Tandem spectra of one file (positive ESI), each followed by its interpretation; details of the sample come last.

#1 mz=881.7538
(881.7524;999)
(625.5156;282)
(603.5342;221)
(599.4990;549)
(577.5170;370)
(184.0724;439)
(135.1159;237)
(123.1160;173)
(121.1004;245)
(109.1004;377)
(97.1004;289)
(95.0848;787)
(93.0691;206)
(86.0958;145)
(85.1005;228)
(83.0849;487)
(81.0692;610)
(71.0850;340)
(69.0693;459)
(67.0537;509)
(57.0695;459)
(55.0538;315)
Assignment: Fragments with one fitting formula: 135.1159 C10H15+, 123.1160 C9H15+, 121.1004 C9H13+, 109.1004 C8H13+, 97.1004 C7H13+, 95.0848 C7H11+, 93.0691 C7H9+, 86.0958 C5H12N+, 85.1005 C6H13+, 83.0849 C6H11+, 81.0692 C6H9+, 71.0850 C5H11+, 69.0693 C5H9+, 67.0537 C5H7+, 57.0695 C4H9+, 55.0538 C4H7+. Retention time: 847 s.

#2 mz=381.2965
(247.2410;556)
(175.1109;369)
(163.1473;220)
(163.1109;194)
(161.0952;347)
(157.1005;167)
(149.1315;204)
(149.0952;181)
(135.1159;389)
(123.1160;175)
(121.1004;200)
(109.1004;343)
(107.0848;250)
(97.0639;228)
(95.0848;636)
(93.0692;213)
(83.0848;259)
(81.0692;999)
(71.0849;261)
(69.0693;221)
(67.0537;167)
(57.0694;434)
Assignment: Likely the lipid MG 18:0 (C21H42O4, [M+Na]+). This ion alone may not settle the call. (p = 0.78). Retention time: 848 s.
Peak formulas, by exact mass: 57.0694 = C4H9+ | 67.0537 = C5H7+ | 69.0693 = C5H9+ | 71.0849 = C5H11+ | 81.0692 = C6H9+ | 83.0848 = C6H11+ | 93.0692 = C7H9+ | 95.0848 = C7H11+ | 97.0639 = C6H9O+ | 107.0848 = C8H11+ | 109.1004 = C8H13+ | 121.1004 = C9H13+ | 123.1160 = C9H15+ | 135.1159 = C10H15+ | 149.0952 = C10H13O+ | 149.1315 = C11H17+ | 163.1109 = C11H15O+ | 163.1473 = C12H19+ | 247.2410 = C18H31+

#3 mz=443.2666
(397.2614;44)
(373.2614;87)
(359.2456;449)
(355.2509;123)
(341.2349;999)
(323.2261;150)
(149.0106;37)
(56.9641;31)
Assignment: Ranked ion formulas (unconfirmed): C20H45O6P2+ (73% of fragment height). Retention time: 848 s.

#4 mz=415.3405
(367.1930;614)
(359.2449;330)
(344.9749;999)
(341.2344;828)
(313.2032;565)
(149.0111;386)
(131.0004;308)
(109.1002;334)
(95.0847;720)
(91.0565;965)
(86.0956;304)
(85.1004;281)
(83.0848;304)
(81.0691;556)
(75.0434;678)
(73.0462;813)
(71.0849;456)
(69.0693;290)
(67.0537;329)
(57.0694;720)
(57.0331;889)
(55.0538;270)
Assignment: Fragments with one fitting formula: 109.1002 C8H13+, 95.0847 C7H11+, 86.0956 C5H12N+, 85.1004 C6H13+, 83.0848 C6H11+, 81.0691 C6H9+, 75.0434 C3H7O2+, 71.0849 C5H11+, 69.0693 C5H9+, 67.0537 C5H7+, 57.0694 C4H9+, 57.0331 C3H5O+, 55.0538 C4H7+. Retention time: 847 s.

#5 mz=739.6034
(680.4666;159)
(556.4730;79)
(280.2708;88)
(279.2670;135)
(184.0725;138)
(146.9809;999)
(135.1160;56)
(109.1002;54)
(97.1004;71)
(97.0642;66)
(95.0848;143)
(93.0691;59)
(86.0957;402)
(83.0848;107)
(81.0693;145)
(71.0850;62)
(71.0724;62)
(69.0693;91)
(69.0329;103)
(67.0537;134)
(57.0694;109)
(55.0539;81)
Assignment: Fragments with one fitting formula: 135.1160 C10H15+, 109.1002 C8H13+, 97.1004 C7H13+, 97.0642 C6H9O+, 95.0848 C7H11+, 93.0691 C7H9+, 86.0957 C5H12N+, 83.0848 C6H11+, 81.0693 C6H9+, 71.0850 C5H11+, 69.0693 C5H9+, 69.0329 C4H5O+, 67.0537 C5H7+, 57.0694 C4H9+, 55.0539 C4H7+. Retention time: 849 s.

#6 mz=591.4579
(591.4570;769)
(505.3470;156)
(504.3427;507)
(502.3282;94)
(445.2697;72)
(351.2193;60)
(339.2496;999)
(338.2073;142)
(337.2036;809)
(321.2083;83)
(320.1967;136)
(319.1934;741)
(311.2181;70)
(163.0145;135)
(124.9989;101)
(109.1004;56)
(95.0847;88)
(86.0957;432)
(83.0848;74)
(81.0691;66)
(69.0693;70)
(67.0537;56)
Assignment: Fragments with one fitting formula: 109.1004 C8H13+, 95.0847 C7H11+, 86.0957 C5H12N+, 83.0848 C6H11+, 81.0691 C6H9+, 69.0693 C5H9+, 67.0537 C5H7+. Retention time: 848 s.

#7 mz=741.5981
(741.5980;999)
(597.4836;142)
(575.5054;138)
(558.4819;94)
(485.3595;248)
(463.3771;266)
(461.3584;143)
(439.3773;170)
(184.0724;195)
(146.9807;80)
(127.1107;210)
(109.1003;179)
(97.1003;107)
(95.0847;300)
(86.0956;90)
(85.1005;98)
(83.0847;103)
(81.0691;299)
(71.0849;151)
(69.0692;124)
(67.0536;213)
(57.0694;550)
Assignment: Fragments with one fitting formula: 127.1107 C8H15O+, 109.1003 C8H13+, 97.1003 C7H13+, 95.0847 C7H11+, 86.0956 C5H12N+, 85.1005 C6H13+, 83.0847 C6H11+, 81.0691 C6H9+, 71.0849 C5H11+, 69.0692 C5H9+, 67.0536 C5H7+, 57.0694 C4H9+. Retention time: 848 s.

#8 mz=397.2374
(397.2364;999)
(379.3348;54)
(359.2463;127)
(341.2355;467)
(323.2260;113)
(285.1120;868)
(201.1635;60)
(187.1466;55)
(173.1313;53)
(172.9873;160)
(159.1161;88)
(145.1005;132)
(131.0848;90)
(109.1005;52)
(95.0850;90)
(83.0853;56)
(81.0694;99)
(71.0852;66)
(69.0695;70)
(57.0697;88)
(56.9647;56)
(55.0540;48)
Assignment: Likely formula C20H38O4S ([M+Na]+, ion C20H38NaO4S+). (p = 0.75). Retention time: 848 s.
Peak formulas, by exact mass: 55.0540 = C4H7+ | 57.0697 = C4H9+ | 69.0695 = C5H9+ | 71.0852 = C5H11+ | 81.0694 = C6H9+ | 83.0853 = C6H11+ | 95.0850 = C7H11+ | 109.1005 = C8H13+ | 131.0848 = C10H11+ | 145.1005 = C11H13+ | 159.1161 = C12H15+ | 172.9873 = C4H6NaO4S+ | 173.1313 = C13H17+ | 187.1466 = C14H19+ | 285.1120 = C12H22NaO4S+ | 397.2364 = C20H38NaO4S+ (precursor)

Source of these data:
Organism or sample type: Homo sapiens
Instrument: Orbitrap Fusion Lumos
Study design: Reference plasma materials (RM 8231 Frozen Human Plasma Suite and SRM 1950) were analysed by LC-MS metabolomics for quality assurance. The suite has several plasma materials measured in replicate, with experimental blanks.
Method: C18 HSS T3, positive mode
Group: suite 1 material C
Extract: cold ethanol protein precipitation
Material: plasma (NIST RM 8231 suite)
Data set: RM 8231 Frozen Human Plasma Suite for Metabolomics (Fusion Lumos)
